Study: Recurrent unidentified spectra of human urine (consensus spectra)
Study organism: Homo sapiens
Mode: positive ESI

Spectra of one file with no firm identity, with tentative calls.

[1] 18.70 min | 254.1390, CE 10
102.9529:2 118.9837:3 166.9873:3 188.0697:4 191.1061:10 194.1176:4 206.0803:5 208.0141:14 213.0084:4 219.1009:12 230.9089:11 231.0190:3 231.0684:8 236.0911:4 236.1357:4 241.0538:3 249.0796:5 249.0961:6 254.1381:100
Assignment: The ion is C13H20NO4+. A better scan would help confirm this.

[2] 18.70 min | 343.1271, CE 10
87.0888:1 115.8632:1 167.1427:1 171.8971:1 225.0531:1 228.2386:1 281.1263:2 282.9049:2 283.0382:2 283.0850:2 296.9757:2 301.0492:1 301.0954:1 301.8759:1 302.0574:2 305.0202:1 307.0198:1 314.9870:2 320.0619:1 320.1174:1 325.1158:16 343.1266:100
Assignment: Precursor loses H2O to 325.1158. Ranked ion formulas (unconfirmed): C12H24ClN2O7+ 0.10. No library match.

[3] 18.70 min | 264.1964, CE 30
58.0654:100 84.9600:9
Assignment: Tentatively Tramadol, COc1cccc(C2(O)CCCCC2CN(C)C)c1 or a related isomer (C16H25NO2, [M+H]+).
Fragment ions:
  m/z 58.0654 C3H8N+
Chance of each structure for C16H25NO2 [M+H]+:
  Tramadol, COc1cccc(C2(O)CCCCC2CN(C)C)c1: 33%
  Desvenlafaxine, CN(C)CC(c1ccc(O)cc1)C1(O)CCCCC1: 12%
  CC1CCCC(CN(C)C)C1(O)c1cccc(O)c1: 4%
  something else: 51%

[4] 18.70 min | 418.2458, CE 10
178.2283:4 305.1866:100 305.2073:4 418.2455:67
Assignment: Best ion formula, uncertain: C21H32N5O4+. A better scan would help confirm this.
Fragment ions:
  m/z 418.2455 precursor
  m/z 305.1866 C17H25N2O3+

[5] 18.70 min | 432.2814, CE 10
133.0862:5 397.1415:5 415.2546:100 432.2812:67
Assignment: [M+NH4]+ of C18H38O10; best candidate, uncertain: Nonaethylene glycol, OCCOCCOCCOCCOCCOCCOCCOCCOCCO. A better scan would help confirm this.
Fragment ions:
  m/z 432.2812 precursor
  m/z 415.2546 C18H39O10+ (loss of NH3)
  m/z 133.0862 C6H13O3+
Chance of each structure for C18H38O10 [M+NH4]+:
  Nonaethylene glycol, OCCOCCOCCOCCOCCOCCOCCOCCOCCO: 70%
  something else: 30%

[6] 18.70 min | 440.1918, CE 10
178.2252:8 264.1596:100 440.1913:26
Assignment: Best ion formula, uncertain: C21H30NO9+. A better scan would help confirm this.
Fragment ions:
  m/z 440.1913 precursor
  m/z 264.1596 C15H22NO3+

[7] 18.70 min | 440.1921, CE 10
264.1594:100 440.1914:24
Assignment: Best ion formula, uncertain: C21H30NO9+.
Fragment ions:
  m/z 440.1914 precursor
  m/z 264.1594 C15H22NO3+

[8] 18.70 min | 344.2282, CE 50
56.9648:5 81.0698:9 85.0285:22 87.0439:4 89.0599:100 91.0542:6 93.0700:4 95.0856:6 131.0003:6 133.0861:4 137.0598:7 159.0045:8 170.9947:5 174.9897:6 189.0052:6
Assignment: [M+NH4]+ of C14H30O8; best candidate, uncertain: heptaethylene glycol, OCCOCCOCCOCCOCCOCCOCCO.
Fragment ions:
  m/z 137.0598 C8H9O2+
  m/z 133.0861 C6H13O3+
  m/z 95.0856 C7H11+
  m/z 93.0700 C7H9+
  m/z 91.0542 C7H7+
  m/z 89.0599 C4H9O2+
  m/z 87.0439 C4H7O2+
  m/z 85.0285 C4H5O2+
  m/z 81.0698 C6H9+
Chance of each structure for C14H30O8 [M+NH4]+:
  heptaethylene glycol, OCCOCCOCCOCCOCCOCCOCCO: 59%
  something else: 41%

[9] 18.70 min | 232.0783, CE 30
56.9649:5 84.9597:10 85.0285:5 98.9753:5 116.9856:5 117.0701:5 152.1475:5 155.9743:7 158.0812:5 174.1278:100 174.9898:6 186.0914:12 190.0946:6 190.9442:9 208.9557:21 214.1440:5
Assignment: No formula scored well. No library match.

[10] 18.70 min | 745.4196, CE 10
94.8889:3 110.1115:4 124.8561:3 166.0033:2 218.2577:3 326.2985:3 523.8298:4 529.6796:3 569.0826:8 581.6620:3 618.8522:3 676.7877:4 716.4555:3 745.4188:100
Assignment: Best ion formula, uncertain: C32H66NaO17+. This ion alone may not settle the call.

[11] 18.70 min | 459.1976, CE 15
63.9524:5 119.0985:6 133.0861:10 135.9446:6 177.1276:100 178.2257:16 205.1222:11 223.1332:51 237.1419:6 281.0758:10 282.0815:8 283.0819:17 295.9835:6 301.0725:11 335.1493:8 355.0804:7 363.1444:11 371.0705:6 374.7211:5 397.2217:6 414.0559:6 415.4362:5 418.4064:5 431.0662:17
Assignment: Best ion formula, uncertain: C20H31N2O10+. A better scan would help confirm this.
Fragment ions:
  m/z 363.1444 C19H23O7+ (loss of CH8N2O3)
  m/z 335.1493 C18H23O6+
  m/z 283.0819 C13H15O7+
  m/z 282.0815 C9H16NO9+
  m/z 223.1332 C13H19O3+
  m/z 205.1222 C13H17O2+
  m/z 177.1276 C12H17O+
  m/z 133.0861 C6H13O3+

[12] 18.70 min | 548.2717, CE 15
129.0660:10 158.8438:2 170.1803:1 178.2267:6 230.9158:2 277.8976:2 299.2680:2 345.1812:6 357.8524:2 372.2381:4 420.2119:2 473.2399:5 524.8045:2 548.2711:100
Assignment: Precursor loses C2H5NO2 to 473.2399. Fragments with one fitting formula: 129.0660 C5H9N2O2+. No formula scored well. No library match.

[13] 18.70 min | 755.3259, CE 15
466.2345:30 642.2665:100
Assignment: Best ion formula, uncertain: C38H52NaO14+. A better scan would help confirm this.

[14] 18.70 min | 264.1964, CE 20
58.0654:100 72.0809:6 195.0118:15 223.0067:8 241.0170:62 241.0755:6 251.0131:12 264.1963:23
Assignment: Tentatively Tramadol, COc1cccc(C2(O)CCCCC2CN(C)C)c1 or a related isomer (C16H25NO2, [M+H]+).
Fragment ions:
  m/z 264.1963 precursor
  m/z 72.0809 C4H10N+
  m/z 58.0654 C3H8N+
Chance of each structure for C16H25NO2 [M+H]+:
  Tramadol, COc1cccc(C2(O)CCCCC2CN(C)C)c1: 41%
  CC1CCCC(CN(C)C)C1(O)c1cccc(O)c1: 15%
  Desvenlafaxine, CN(C)CC(c1ccc(O)cc1)C1(O)CCCCC1: 12%
  CC1CCC(CN(C)C)C(O)(c2cccc(O)c2)C1: 4%
  something else: 28%

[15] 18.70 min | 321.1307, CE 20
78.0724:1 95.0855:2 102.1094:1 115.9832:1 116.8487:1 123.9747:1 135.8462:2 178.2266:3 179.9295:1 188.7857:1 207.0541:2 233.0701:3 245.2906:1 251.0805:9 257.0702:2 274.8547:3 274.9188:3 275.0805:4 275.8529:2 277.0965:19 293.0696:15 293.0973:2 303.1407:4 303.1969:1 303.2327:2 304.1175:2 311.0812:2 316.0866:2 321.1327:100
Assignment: Best ion formula, uncertain: C12H26KO7+. This ion alone may not settle the call.

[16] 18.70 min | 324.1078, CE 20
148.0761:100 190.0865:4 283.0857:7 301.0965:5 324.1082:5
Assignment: Likely formula C15H17NO7 ([M+H]+, ion C15H18NO7+). A better scan would help confirm this.
Fragment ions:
  m/z 324.1082 precursor
  m/z 190.0865 C11H12NO2+
  m/z 148.0761 C9H10NO+
